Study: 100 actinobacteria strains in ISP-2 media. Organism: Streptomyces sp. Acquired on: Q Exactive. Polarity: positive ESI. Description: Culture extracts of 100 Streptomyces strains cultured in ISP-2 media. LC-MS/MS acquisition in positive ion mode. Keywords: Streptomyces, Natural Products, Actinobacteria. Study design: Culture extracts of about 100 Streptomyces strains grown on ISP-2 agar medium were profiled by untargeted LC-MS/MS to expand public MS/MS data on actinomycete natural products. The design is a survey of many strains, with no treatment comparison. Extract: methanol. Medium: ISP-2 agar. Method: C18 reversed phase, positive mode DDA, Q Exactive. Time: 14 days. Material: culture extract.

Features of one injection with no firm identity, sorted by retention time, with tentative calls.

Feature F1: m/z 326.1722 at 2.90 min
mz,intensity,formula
309.145,100,C15H21N2O5+
326.171,59,precursor
181.097,28,C9H13N2O2+
280.166,21,C14H22N3O3+
248.128,18,C14H18NO3+
308.148,16,
310.148,11,
282.145,6,C13H20N3O4+
263.139,6,C14H19N2O3+
164.107,5,C10H14NO+
267.026,5,
249.999,5,
176.107,4,C11H14NO+
241.994,4,
230.117,4,
309.036,3,
165.102,3,
165.066,3,
283.165,3,
223.983,3,
138.091,3,
281.168,2,
Ion C15H24N3O5+, likely [M+H]+ of C15H23N3O5; structure open.

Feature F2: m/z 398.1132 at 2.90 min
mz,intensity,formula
266.071,100,C10H12N5O2S+
398.113,23,precursor
248.060,11,
267.074,6,
220.065,5,C9H10N5S+
Best ion formula, uncertain: C15H20N5O6S+.
Chance of each structure for C15H19N5O6S [M+H]+: CC(=CCNc1nc(S)nc2c1ncn2C1OC(CO)C(O)C1O)C(=O)O (in silico) 0.10 | other 0.90

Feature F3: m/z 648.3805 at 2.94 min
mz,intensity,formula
133.086,100,C6H13O3+
155.070,33,C8H11O3+
177.112,21,C8H17O4+
111.044,14,C6H7O2+
173.081,13,C8H13O4+
131.070,11,C6H11O3+
287.149,8,C14H23O6+
243.122,7,C12H19O5+
199.096,7,C10H15O4+
125.060,7,C7H9O2+
130.086,6,
239.149,6,C10H23O6+
137.060,5,C8H9O2+
305.159,5,C14H25O7+
331.174,5,C16H27O7+
261.133,5,C12H21O6+
195.122,5,C8H19O5+
217.107,4,C10H17O5+
117.091,4,C6H13O2+
175.096,4,C8H15O4+
221.138,4,C10H21O5+
151.097,4,
129.055,3,
631.353,3,
113.060,3,
313.750,3,
644.464,3,
117.055,2,
Ion C28H58NO15+, likely [M+NH4]+ of C28H54O15; structure open.

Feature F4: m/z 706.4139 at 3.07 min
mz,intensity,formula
186.124,100,C8H16N3O2+
333.192,98,
446.276,93,
315.182,93,
243.134,76,
706.414,66,precursor
233.165,53,C14H21N2O+
418.281,48,
261.160,45,C15H21N2O2+
129.102,43,C6H13N2O+
575.319,39,
417.250,31,
390.202,29,C20H28N3O5+
444.224,26,
297.156,21,
288.171,19,C16H22N3O2+
557.310,18,
389.255,18,
428.268,17,
261.144,14,
447.280,14,
120.081,12,C8H10N+
429.249,11,
462.234,11,C22H32N5O6+
401.254,10,
215.139,10,C10H19N2O3+
299.208,9,C14H27N4O3+
231.149,9,C14H19N2O+
Best ion formula, uncertain: C34H56N7O9+.

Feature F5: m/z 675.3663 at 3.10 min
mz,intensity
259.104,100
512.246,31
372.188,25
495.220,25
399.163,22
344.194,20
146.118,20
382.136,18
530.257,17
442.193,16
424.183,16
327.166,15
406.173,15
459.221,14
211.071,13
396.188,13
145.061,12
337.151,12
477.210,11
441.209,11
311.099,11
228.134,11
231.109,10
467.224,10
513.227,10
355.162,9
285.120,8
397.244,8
Fragments with one fitting formula: 146.118 C7H16NO2+, 145.061 C5H9N2O3+.

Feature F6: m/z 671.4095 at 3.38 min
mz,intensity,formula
299.171,100,
186.087,28,C7H12N3O3+
242.150,15,C11H20N3O3+
271.177,14,C12H23N4O3+
203.139,13,C9H19N2O3+
373.245,12,
300.175,10,
158.093,9,C6H12N3O2+
495.292,9,C23H39N6O6+
427.230,9,C18H31N6O6+
171.113,9,C8H15N2O2+
356.193,9,
382.209,8,
410.203,8,C18H28N5O6+
260.161,7,
282.145,6,
314.146,6,
281.160,6,
412.255,6,
199.180,4,C11H23N2O+
284.197,4,C14H26N3O3+
355.234,4,
132.102,4,C6H14NO2+
327.240,4,C16H31N4O3+
240.135,4,
540.315,4,
424.256,4,
523.287,4,
Best ion formula, uncertain: C30H55N8O9+.
Chance of each structure for C30H54N8O9 [M+H]+: CCC(C)C(NC(=O)C(CCC(N)=O)NC(=O)C(CC(C)C)NC(=O)CNC(=O)C(CC(C)C)NC(=O)C(N)CCC(N)=O)C(=O)O (in silico) 0.11 | other 0.89

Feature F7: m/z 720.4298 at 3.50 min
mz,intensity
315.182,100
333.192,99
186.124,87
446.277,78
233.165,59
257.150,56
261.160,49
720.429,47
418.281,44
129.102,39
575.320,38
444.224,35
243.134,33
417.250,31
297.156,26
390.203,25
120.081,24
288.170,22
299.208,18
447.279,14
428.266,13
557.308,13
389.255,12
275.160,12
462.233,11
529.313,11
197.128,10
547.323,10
Fragments with one fitting formula: 129.102 C6H13N2O+, 120.081 C8H10N+. Commonly read as 120.081 (phenylalanine immonium), though other structures fit.

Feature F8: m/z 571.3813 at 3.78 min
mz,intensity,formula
313.187,100,C14H25N4O4+
185.128,99,C9H17N2O2+
146.118,95,C7H16NO2+
242.150,94,C11H20N3O3+
157.134,63,C8H17N2O+
217.155,54,C10H21N2O3+
171.113,41,C8H15N2O2+
285.192,38,C13H25N4O3+
355.234,38,C17H31N4O4+
398.276,36,C19H36N5O4+
327.239,23,C16H31N4O3+
274.176,23,C12H24N3O4+
197.129,21,C10H17N2O2+
381.249,21,C19H33N4O4+
387.260,19,C18H35N4O5+
200.103,18,C8H14N3O3+
312.192,16,C15H26N3O4+
253.191,14,C14H25N2O2+
211.144,13,C11H19N2O2+
426.270,13,C20H36N5O5+
188.139,9,C8H18N3O2+
183.149,9,C10H19N2O+
298.212,8,C15H28N3O3+
314.190,8,
324.228,7,C17H30N3O3+
147.121,6,
268.165,5,C13H22N3O3+
383.230,5,C18H31N4O5+
Best ion formula, uncertain: C27H51N6O7+.
Chance of each structure for C27H50N6O7 [M+H]+: CC(C)CC(N)C(=O)NC(C)C(=O)NC(CC(C)C)C(=O)NC(C)C(=O)NC(CC(C)C)C(=O)NC(C)C(=O)O 0.04 | CC(C)CC(NC(=O)C(C)N)C(=O)NC(CC(C)C)C(=O)NC(C)C(=O)NC(CC(C)C)C(=O)NC(C)C(=O)O 0.04 | CC(C)CC(NC(=O)C(CC(C)C)NC(=O)C(C)NC(=O)C(CC(C)C)NC(=O)C(C)NC(=O)C(C)N)C(=O)O 0.03 | other 0.89

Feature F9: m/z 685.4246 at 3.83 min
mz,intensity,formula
299.171,100,
186.087,29,C7H12N3O3+
242.150,17,C11H20N3O3+
271.176,16,C12H23N4O3+
427.230,12,C18H31N6O6+
410.203,12,C18H28N5O6+
217.155,11,C10H21N2O3+
382.209,11,
495.293,9,
387.260,9,
314.146,8,
356.193,8,
146.118,8,C7H16NO2+
282.145,8,
158.092,8,C6H12N3O2+
171.113,7,C8H15N2O2+
300.175,7,
281.161,6,
339.167,5,
424.255,5,
327.239,5,C16H31N4O3+
274.176,4,
540.314,4,
199.181,4,
469.278,4,
325.187,4,
512.320,4,
399.234,4,
Best ion formula, uncertain: C31H57N8O9+.
Chance of each structure for C31H56N8O9 [M+H]+: CCC(C)C(N)C(=O)NC(C)C(=O)NCC(=O)NC(CCC(N)=O)C(=O)NC(C(=O)NC(C(=O)NC(C(=O)O)C(C)C)C(C)C)C(C)C 0.09 | COC(=O)C(CC(C)C)NC(=O)C(CCC(N)=O)NC(=O)C(CC(C)C)NC(=O)CNC(=O)C(CC(C)C)NC(=O)C(N)CCC(N)=O (in silico) 0.05 | other 0.86

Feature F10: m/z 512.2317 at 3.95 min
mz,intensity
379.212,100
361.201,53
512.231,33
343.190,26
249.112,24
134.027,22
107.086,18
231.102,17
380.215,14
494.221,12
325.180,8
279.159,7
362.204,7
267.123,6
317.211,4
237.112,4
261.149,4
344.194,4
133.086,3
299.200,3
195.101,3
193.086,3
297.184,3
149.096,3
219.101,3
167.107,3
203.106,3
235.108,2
Neutral losses: H2O to 494.221. Fragments with one fitting formula: 107.086 C8H11+.

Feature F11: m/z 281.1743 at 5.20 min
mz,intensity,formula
281.175,100,precursor
187.133,10,C10H19O3+
123.117,3,C9H15+
225.149,3,C13H21O3+
123.080,2,C8H11O+
169.122,2,C10H17O2+
133.101,2,C10H13+
109.101,1,C8H13+
155.070,1,C8H11O3+
167.070,1,C9H11O3+
263.164,1,C16H23O3+
109.065,1,C7H9O+
136.112,1,
223.094,1,
188.136,1,
151.112,1,C10H15O+
122.096,1,
235.180,1,
235.169,1,C15H23O2+
Ion C16H25O4+, likely [M+H]+ of C16H24O4; structure open.

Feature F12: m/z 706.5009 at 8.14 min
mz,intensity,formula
565.483,100,C35H65O5+
566.486,24,
325.274,10,C20H37O3+
565.519,8,C36H69O4+
251.237,6,C17H31O+
315.253,5,C18H35O4+
135.117,4,C10H15+
109.101,4,
121.101,4,
233.226,3,
123.117,3,
111.117,3,
311.258,2,
Best ion formula, uncertain: C37H73NO9P+. This ion alone may not settle the call.

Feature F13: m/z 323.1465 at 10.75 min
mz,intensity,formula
323.147,100,precursor
172.980,17,
265.105,14,C12H18NaO5+
104.992,13,
193.084,10,C9H14NaO3+
209.078,10,C9H14NaO4+
235.130,8,C12H20NaO3+
123.042,6,C5H8NaO2+
283.115,6,C12H20NaO6+
137.057,4,C6H10NaO2+
281.136,4,C13H22NaO5+
191.068,4,C9H12NaO3+
223.094,3,C10H16NaO4+
283.152,3,
281.100,3,C12H18NaO6+
263.125,3,C13H20NaO4+
158.964,2,
121.062,2,C6H10NaO+
249.110,2,C12H18NaO4+
282.139,2,
179.068,2,C8H12NaO3+
177.089,2,C9H14NaO2+
235.094,1,C11H16NaO4+
184.889,1,
186.995,1,
215.029,1,
251.125,1,C12H20NaO4+
205.083,1,C10H14NaO3+
Best ion formula, uncertain: C15H24NaO6+.
